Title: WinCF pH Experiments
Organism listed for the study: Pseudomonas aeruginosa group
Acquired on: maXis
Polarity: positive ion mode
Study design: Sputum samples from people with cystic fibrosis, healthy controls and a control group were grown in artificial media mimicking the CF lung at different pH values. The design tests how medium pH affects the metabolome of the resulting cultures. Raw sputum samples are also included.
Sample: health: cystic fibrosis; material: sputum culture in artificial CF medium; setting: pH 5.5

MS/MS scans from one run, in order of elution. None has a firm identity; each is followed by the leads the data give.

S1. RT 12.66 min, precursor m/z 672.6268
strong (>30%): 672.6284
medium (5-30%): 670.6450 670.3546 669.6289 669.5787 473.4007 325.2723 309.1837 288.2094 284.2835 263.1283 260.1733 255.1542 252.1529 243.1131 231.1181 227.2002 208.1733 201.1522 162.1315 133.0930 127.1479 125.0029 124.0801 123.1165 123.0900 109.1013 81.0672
Composition C42H83NNaO3+; not identified further. This ion alone may not settle the call.

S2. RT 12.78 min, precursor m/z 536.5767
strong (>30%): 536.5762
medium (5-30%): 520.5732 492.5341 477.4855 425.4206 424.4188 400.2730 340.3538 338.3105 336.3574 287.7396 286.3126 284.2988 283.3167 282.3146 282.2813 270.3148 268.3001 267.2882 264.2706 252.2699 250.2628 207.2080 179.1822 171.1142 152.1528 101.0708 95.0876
Tentative composition C36H74NO+. A better scan would help confirm this.

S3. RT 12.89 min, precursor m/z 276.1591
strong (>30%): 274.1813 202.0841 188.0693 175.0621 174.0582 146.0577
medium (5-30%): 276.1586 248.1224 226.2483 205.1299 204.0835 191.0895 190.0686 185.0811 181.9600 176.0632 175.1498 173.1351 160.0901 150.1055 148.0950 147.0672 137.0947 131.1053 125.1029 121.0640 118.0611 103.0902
C16H22NO3+; most likely C16H21NO3 as [M+H]+. No structure assigned. Some main peaks are unassigned, so the spectrum may be mixed.

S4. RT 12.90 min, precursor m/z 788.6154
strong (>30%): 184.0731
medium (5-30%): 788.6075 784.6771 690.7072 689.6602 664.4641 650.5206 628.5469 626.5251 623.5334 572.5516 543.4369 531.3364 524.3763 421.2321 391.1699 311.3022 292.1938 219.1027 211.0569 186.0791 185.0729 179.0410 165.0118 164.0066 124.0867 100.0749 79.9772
Probably PC 36:1, C44H86NO8P, as [M+H]+.
Peak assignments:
  100.0749 = C5H10NO+
  219.1027 = C13H15O3+
  421.2321 = C20H38O7P+
  626.5251 = C37H73NO4P+
  788.6075 = precursor

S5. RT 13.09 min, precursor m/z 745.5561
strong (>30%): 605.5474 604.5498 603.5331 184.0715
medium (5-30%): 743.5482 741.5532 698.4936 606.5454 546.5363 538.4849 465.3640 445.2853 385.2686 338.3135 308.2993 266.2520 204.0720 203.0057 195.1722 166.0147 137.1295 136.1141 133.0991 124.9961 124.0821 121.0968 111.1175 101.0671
Fragments with one fitting formula: 121.0968 C4H13N2O2+, 111.1175 C8H15+.
